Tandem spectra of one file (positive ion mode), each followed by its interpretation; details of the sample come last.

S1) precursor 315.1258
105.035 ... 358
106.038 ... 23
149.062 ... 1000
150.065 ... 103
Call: Best ion formula, uncertain: C18H19O5+. Some main peaks are unassigned, so the spectrum may be mixed. It comes off at 2.2 min.

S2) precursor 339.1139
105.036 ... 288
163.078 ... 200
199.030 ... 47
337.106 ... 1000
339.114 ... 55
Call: [M+Na]+ of C18H18O5; best candidate, uncertain: Diethylene glycol dibenzoate, O=C(OCCOCCOC(=O)c1ccccc1)c1ccccc1. The selected precursor is its M+2 isotope peak. (p = 0.65). It comes off at 1.8 min.

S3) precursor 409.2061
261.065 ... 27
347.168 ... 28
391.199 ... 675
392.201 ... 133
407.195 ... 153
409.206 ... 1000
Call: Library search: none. Ranked ion formulas (unconfirmed): C18H33O10+ (91% of fragment height). If right, neutral C18H32O10, [M+H]+. Assuming C18H33O10+: assigned ions: 391.199 C18H31O9+, 347.168 C16H27O8+. Losses from the precursor: H2O to 391.199. It comes off at 2.7 min.

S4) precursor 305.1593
122.039 ... 30
137.061 ... 329 = C8H9O2+
138.064 ... 42
213.092 ... 15
305.160 ... 1000 = precursor
Call: [M+Na]+ of C12H26O7, probably Hexaethylene glycol, OCCOCCOCCOCCOCCOCCO. This ion alone may not settle the call. (p = 0.78). It comes off at 2.1 min.

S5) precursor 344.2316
89.062 ... 340 = C4H9O2+
105.035 ... 1000 = C7H5O+
133.088 ... 291
153.055 ... 55 = C8H9O3+
163.077 ... 858 = C10H11O2+
164.080 ... 154
177.115 ... 62
243.062 ... 45
327.202 ... 59 = C14H31O8+
Call: Best ion formula, uncertain: C14H34NO8+. (p = 0.69). It comes off at 2.6 min.

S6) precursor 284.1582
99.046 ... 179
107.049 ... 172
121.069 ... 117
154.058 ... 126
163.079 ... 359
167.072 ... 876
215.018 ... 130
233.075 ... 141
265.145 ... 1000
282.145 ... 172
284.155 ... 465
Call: Best ion formula, uncertain: C15H23O5+. The selected precursor is its M+1 isotope peak. (p = 0.52). It comes off at 2.8 min.

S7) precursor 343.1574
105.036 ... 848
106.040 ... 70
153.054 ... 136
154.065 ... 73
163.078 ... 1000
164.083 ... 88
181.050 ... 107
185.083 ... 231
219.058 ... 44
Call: The ion is C20H23O5+. Some main peaks are unassigned, so the spectrum may be mixed. It comes off at 2.3 min.

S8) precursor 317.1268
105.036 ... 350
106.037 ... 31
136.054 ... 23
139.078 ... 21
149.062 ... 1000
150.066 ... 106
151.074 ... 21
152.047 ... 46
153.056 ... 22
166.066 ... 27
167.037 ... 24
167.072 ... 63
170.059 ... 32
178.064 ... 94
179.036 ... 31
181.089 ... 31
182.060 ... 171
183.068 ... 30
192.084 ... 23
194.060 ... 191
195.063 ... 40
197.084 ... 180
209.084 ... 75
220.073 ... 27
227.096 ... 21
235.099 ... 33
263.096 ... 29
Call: [M+H]+ of C18H18O5, probably Diethylene glycol dibenzoate, O=C(OCCOCCOC(=O)c1ccccc1)c1ccccc1. The selected precursor is its M+2 isotope peak. (p = 0.77). It comes off at 2.5 min.

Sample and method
Sample origin: Homo sapiens
Mass spectrometer: maXis
Preparation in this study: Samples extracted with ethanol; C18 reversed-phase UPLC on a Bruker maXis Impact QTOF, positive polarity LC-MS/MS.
Clinical group: healthy late preterm infant
Material: skin swab
Method: C18 RP-UPLC maXis Impact positive mode
MassIVE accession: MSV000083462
